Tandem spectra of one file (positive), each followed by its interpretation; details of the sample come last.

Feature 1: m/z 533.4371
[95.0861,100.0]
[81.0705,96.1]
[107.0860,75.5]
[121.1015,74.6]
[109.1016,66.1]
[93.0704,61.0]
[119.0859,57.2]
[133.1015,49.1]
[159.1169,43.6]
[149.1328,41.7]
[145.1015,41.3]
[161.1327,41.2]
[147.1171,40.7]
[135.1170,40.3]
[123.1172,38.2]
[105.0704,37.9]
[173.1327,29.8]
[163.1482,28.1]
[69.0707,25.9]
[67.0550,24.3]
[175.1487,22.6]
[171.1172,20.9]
Fragments with one fitting formula: 173.1327 C13H17+, 171.1172 C13H15+, 163.1482 C12H19+, 161.1327 C12H17+, 159.1169 C12H15+, 149.1328 C11H17+, 147.1171 C11H15+, 145.1015 C11H13+, 123.1172 C9H15+, 119.0859 C9H11+, 109.1016 C8H13+, 107.0860 C8H11+, 105.0704 C8H9+, 95.0861 C7H11+, 93.0704 C7H9+. Retention 7.8 min.

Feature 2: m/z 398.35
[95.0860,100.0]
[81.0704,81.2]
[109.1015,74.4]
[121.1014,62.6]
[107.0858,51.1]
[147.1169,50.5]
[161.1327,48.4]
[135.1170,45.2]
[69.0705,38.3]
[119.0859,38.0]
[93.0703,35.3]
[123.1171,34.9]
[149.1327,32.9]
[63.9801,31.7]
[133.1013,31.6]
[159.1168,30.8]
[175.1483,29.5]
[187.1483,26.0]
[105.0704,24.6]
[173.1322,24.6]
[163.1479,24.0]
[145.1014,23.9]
Fragments with one fitting formula: 173.1322 C13H17+, 163.1479 C12H19+, 161.1327 C12H17+, 159.1168 C12H15+, 149.1327 C11H17+, 147.1169 C11H15+, 145.1014 C11H13+, 123.1171 C9H15+, 119.0859 C9H11+, 109.1015 C8H13+, 107.0858 C8H11+, 105.0704 C8H9+, 95.0860 C7H11+, 93.0703 C7H9+, 81.0704 C6H9+, 69.0705 C5H9+. Retention 7.8 min.

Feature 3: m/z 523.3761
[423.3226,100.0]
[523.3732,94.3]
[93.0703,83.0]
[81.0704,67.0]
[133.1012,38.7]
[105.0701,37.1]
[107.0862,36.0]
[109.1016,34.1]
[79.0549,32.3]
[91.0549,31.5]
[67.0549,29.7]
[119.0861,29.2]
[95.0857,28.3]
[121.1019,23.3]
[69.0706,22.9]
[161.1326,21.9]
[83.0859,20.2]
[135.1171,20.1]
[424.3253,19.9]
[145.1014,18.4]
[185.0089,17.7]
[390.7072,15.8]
Fragments with one fitting formula: 161.1326 C12H17+, 145.1014 C11H13+, 119.0861 C9H11+, 109.1016 C8H13+, 105.0701 C8H9+, 95.0857 C7H11+, 93.0703 C7H9+, 83.0859 C6H11+, 81.0704 C6H9+. Retention 6.9 min.

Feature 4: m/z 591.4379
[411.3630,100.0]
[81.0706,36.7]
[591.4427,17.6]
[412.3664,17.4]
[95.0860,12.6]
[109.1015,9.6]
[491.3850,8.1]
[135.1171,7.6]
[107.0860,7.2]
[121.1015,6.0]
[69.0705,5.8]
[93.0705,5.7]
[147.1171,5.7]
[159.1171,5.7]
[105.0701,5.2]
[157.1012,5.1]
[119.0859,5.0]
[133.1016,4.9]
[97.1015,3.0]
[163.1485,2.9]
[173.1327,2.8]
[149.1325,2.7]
Fragments with one fitting formula: 159.1171 C12H15+, 157.1012 C12H13+, 147.1171 C11H15+, 109.1015 C8H13+, 107.0860 C8H11+, 105.0701 C8H9+, 95.0860 C7H11+, 93.0705 C7H9+, 69.0705 C5H9+. Retention 7.8 min.

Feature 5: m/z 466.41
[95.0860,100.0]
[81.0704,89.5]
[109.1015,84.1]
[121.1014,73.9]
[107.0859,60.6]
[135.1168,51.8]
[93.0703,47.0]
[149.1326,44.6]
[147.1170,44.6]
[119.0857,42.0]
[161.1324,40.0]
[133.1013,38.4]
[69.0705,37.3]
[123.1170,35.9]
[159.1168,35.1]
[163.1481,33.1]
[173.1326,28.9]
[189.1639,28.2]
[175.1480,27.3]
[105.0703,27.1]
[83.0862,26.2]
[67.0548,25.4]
Fragments with one fitting formula: 173.1326 C13H17+, 163.1481 C12H19+, 161.1324 C12H17+, 159.1168 C12H15+, 149.1326 C11H17+, 147.1170 C11H15+, 123.1170 C9H15+, 119.0857 C9H11+, 109.1015 C8H13+, 107.0859 C8H11+, 105.0703 C8H9+, 95.0860 C7H11+, 93.0703 C7H9+, 81.0704 C6H9+. Retention 8.5 min.

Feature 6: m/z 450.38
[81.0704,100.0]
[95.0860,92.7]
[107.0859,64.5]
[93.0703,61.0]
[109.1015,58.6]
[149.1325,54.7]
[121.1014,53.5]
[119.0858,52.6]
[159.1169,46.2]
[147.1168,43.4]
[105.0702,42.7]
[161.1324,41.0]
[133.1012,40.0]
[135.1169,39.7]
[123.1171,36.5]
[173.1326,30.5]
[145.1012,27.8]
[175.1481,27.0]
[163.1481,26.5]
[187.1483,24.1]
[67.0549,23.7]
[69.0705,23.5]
Fragments with one fitting formula: 173.1326 C13H17+, 163.1481 C12H19+, 161.1324 C12H17+, 159.1169 C12H15+, 149.1325 C11H17+, 147.1168 C11H15+, 145.1012 C11H13+, 123.1171 C9H15+, 119.0858 C9H11+, 109.1015 C8H13+, 107.0859 C8H11+, 105.0702 C8H9+, 95.0860 C7H11+, 93.0703 C7H9+, 81.0704 C6H9+. Retention 8.1 min.

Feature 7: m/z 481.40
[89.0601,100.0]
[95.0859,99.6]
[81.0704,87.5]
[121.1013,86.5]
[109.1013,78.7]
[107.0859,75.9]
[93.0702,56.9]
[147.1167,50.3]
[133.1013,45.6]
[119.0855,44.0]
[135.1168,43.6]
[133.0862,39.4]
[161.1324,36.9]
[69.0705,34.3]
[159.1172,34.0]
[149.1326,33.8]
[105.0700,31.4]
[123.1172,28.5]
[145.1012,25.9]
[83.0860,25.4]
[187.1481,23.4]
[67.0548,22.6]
Fragments with one fitting formula: 161.1324 C12H17+, 159.1172 C12H15+, 149.1326 C11H17+, 147.1167 C11H15+, 145.1012 C11H13+, 123.1172 C9H15+, 119.0855 C9H11+, 109.1013 C8H13+, 107.0859 C8H11+, 105.0700 C8H9+, 95.0859 C7H11+, 93.0702 C7H9+, 89.0601 C4H9O2+, 83.0860 C6H11+, 81.0704 C6H9+, 69.0705 C5H9+. Often a marker: 89.0601 (polyethylene glycol unit); isomers are possible. Retention 7.6 min.

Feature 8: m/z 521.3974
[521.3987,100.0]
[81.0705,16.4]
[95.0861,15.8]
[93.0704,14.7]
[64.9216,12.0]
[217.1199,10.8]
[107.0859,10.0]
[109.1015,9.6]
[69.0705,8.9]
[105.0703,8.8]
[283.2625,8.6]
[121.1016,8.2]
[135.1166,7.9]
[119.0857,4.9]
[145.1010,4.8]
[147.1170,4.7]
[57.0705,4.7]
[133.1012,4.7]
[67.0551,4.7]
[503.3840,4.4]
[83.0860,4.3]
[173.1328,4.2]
Fragments with one fitting formula: 173.1328 C13H17+, 147.1170 C11H15+, 145.1010 C11H13+, 119.0857 C9H11+, 109.1015 C8H13+, 107.0859 C8H11+, 105.0703 C8H9+, 95.0861 C7H11+, 93.0704 C7H9+, 83.0860 C6H11+, 81.0705 C6H9+, 69.0705 C5H9+. Retention 7.8 min.

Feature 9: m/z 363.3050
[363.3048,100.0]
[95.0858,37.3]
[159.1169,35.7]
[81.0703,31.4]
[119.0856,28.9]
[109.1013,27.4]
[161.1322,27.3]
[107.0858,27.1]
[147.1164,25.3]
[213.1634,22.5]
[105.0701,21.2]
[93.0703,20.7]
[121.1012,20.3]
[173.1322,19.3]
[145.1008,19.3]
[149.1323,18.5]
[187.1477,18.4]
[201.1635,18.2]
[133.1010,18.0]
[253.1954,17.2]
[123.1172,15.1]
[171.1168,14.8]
Fragments with one fitting formula: 173.1322 C13H17+, 171.1168 C13H15+, 161.1322 C12H17+, 159.1169 C12H15+, 149.1323 C11H17+, 145.1008 C11H13+, 123.1172 C9H15+, 119.0856 C9H11+, 109.1013 C8H13+, 107.0858 C8H11+, 105.0701 C8H9+, 95.0858 C7H11+, 93.0703 C7H9+, 81.0703 C6H9+. Retention 7.4 min.

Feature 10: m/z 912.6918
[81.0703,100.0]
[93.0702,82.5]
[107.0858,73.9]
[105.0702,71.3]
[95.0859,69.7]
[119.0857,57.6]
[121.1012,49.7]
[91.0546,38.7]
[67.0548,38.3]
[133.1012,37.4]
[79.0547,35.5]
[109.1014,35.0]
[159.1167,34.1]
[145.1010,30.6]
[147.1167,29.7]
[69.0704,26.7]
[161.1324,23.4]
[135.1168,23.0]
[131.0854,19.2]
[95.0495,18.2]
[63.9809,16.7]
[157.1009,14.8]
Fragments with one fitting formula: 161.1324 C12H17+, 159.1167 C12H15+, 157.1009 C12H13+, 147.1167 C11H15+, 145.1010 C11H13+, 131.0854 C10H11+, 119.0857 C9H11+, 109.1014 C8H13+, 107.0858 C8H11+, 105.0702 C8H9+, 95.0859 C7H11+, 95.0495 C6H7O+, 93.0702 C7H9+, 91.0546 C7H7+, 81.0703 C6H9+, 79.0547 C6H7+, 69.0704 C5H9+, 67.0548 C5H7+. Often a marker: 91.0546 (benzyl or tropylium); isomers are possible. Retention 8.3 min.

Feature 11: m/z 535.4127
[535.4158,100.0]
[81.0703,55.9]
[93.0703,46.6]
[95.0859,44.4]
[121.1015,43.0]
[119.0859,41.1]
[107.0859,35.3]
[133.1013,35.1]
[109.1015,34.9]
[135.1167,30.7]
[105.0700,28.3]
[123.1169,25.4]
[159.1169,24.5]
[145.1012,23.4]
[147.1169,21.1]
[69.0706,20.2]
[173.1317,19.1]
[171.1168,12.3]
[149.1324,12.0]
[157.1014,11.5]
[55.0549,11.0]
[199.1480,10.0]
Fragments with one fitting formula: 171.1168 C13H15+, 159.1169 C12H15+, 157.1014 C12H13+, 149.1324 C11H17+, 147.1169 C11H15+, 145.1012 C11H13+, 123.1169 C9H15+, 119.0859 C9H11+, 109.1015 C8H13+, 107.0859 C8H11+, 105.0700 C8H9+, 95.0859 C7H11+, 93.0703 C7H9+, 81.0703 C6H9+. Retention 8.1 min.

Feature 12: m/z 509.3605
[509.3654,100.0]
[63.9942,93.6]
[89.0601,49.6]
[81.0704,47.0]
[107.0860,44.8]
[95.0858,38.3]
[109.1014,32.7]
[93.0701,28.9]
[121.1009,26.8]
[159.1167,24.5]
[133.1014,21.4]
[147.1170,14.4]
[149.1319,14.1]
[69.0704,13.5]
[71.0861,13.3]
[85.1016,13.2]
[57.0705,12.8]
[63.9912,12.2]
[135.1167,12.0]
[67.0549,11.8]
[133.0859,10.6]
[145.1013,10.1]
Fragments with one fitting formula: 159.1167 C12H15+, 147.1170 C11H15+, 145.1013 C11H13+, 109.1014 C8H13+, 107.0860 C8H11+, 95.0858 C7H11+, 93.0701 C7H9+, 89.0601 C4H9O2+, 85.1016 C6H13+, 81.0704 C6H9+, 71.0861 C5H11+, 69.0704 C5H9+. Often a marker: 89.0601 (polyethylene glycol unit); isomers are possible. Retention 7.6 min.

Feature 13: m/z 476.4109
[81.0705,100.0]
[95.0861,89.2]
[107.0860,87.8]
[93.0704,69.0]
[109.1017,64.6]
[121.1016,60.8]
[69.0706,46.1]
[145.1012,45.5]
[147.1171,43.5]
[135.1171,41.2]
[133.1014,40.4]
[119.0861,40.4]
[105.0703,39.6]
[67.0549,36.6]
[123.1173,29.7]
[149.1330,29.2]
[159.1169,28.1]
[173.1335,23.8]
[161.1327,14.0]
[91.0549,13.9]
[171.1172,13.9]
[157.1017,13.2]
Fragments with one fitting formula: 171.1172 C13H15+, 161.1327 C12H17+, 159.1169 C12H15+, 157.1017 C12H13+, 149.1330 C11H17+, 147.1171 C11H15+, 145.1012 C11H13+, 123.1173 C9H15+, 119.0861 C9H11+, 109.1017 C8H13+, 107.0860 C8H11+, 105.0703 C8H9+, 95.0861 C7H11+, 93.0704 C7H9+, 81.0705 C6H9+. Retention 8.0 min.

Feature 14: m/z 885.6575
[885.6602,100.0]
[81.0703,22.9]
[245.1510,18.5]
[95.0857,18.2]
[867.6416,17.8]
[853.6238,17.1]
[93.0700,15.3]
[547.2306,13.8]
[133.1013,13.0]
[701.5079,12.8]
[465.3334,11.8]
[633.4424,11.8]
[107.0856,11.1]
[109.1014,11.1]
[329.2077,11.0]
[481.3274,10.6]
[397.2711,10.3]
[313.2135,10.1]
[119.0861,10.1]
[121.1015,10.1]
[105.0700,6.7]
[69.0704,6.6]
Fragments with one fitting formula: 119.0861 C9H11+, 109.1014 C8H13+, 107.0856 C8H11+, 105.0700 C8H9+, 95.0857 C7H11+, 93.0700 C7H9+, 81.0703 C6H9+, 69.0704 C5H9+. Retention 8.2 min.

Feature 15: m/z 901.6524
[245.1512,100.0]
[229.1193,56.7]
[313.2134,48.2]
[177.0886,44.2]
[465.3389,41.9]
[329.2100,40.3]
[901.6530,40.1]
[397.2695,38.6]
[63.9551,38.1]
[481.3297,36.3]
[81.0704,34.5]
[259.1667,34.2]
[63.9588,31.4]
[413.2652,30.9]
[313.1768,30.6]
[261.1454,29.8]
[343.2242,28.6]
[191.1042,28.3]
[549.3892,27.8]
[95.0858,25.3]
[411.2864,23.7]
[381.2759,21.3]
Fragments with one fitting formula: 95.0858 C7H11+, 81.0704 C6H9+. Retention 8.3 min.

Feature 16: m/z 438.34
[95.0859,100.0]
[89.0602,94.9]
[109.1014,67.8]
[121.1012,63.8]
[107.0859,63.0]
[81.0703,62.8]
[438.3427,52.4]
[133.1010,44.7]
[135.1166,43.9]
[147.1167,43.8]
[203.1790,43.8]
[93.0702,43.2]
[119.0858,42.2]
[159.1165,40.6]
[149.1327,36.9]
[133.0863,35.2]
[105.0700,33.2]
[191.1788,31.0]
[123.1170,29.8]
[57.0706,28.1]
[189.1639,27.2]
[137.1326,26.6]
Fragments with one fitting formula: 159.1165 C12H15+, 149.1327 C11H17+, 147.1167 C11H15+, 137.1326 C10H17+, 123.1170 C9H15+, 119.0858 C9H11+, 109.1014 C8H13+, 107.0859 C8H11+, 105.0700 C8H9+, 95.0859 C7H11+, 93.0702 C7H9+, 89.0602 C4H9O2+, 81.0703 C6H9+. Often a marker: 89.0602 (polyethylene glycol unit); isomers are possible. Retention 7.9 min.

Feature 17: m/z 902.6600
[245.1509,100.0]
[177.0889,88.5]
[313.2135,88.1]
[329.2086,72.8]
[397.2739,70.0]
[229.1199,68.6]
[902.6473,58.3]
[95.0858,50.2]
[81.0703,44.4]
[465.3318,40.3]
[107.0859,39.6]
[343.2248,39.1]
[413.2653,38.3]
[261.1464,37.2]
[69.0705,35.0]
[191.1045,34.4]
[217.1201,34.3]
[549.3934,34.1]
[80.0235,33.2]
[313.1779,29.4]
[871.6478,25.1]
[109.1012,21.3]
Fragments with one fitting formula: 109.1012 C8H13+, 107.0859 C8H11+, 95.0858 C7H11+, 81.0703 C6H9+. Retention 8.4 min.

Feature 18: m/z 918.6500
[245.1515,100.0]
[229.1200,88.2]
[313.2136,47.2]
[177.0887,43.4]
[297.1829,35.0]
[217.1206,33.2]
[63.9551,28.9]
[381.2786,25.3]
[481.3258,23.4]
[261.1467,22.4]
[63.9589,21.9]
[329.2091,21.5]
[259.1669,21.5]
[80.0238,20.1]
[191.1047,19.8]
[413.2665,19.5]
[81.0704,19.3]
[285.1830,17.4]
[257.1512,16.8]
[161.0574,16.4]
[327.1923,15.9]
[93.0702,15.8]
Fragments with one fitting formula: 93.0702 C7H9+, 81.0704 C6H9+. Retention 8.2 min.

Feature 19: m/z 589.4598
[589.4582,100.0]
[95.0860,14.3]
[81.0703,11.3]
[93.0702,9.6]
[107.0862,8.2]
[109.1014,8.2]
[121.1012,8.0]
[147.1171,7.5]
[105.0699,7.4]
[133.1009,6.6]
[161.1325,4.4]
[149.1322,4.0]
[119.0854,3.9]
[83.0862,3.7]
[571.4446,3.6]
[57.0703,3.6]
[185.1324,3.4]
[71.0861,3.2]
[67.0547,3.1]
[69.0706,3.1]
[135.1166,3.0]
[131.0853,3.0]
Fragments with one fitting formula: 161.1325 C12H17+, 149.1322 C11H17+, 147.1171 C11H15+, 131.0853 C10H11+, 119.0854 C9H11+, 109.1014 C8H13+, 107.0862 C8H11+, 105.0699 C8H9+, 95.0860 C7H11+, 93.0702 C7H9+, 81.0703 C6H9+, 71.0861 C5H11+, 67.0547 C5H7+, 57.0703 C4H9+. Retention 8.3 min.

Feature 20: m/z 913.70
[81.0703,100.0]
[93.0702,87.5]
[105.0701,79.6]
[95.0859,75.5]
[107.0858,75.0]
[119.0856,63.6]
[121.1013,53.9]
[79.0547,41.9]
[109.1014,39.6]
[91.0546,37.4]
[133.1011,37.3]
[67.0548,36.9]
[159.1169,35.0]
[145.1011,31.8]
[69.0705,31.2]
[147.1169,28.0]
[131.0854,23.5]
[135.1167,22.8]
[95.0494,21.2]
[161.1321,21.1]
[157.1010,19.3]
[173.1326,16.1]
Fragments with one fitting formula: 173.1326 C13H17+, 159.1169 C12H15+, 157.1010 C12H13+, 147.1169 C11H15+, 145.1011 C11H13+, 131.0854 C10H11+, 119.0856 C9H11+, 109.1014 C8H13+, 107.0858 C8H11+, 105.0701 C8H9+, 95.0859 C7H11+, 95.0494 C6H7O+, 93.0702 C7H9+, 91.0546 C7H7+, 81.0703 C6H9+, 79.0547 C6H7+, 69.0705 C5H9+, 67.0548 C5H7+. Often a marker: 91.0546 (benzyl or tropylium); isomers are possible. Retention 8.3 min.

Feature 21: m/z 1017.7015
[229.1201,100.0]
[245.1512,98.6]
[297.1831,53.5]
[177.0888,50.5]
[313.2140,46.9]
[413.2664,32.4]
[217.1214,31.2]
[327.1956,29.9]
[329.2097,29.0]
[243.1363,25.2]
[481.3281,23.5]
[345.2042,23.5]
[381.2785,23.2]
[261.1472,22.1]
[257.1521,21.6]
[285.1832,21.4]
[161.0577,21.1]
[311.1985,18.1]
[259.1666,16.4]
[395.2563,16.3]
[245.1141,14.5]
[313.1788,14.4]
Unknown. Retention 8.0 min.

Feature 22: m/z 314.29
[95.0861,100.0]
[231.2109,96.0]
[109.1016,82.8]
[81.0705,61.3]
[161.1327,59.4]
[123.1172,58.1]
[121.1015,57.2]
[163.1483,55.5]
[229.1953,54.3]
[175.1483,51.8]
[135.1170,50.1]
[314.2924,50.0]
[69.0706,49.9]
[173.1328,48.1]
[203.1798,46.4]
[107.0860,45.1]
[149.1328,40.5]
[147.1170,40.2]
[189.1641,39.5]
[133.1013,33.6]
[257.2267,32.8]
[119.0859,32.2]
Fragments with one fitting formula: 109.1016 C8H13+, 107.0860 C8H11+, 95.0861 C7H11+. Retention 8.2 min.

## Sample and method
Organism: Euphorbiaceae
MS platform: Q-Exactive Plus
Preparation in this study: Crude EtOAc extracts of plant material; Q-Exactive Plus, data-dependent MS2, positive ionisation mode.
Setting: New Caledonia
Extract: ethyl acetate
Method: Q-Exactive Plus, ddMS2, positive mode
Material: plant crude extract
Study: New Caledonian Euphorbiaceae part1
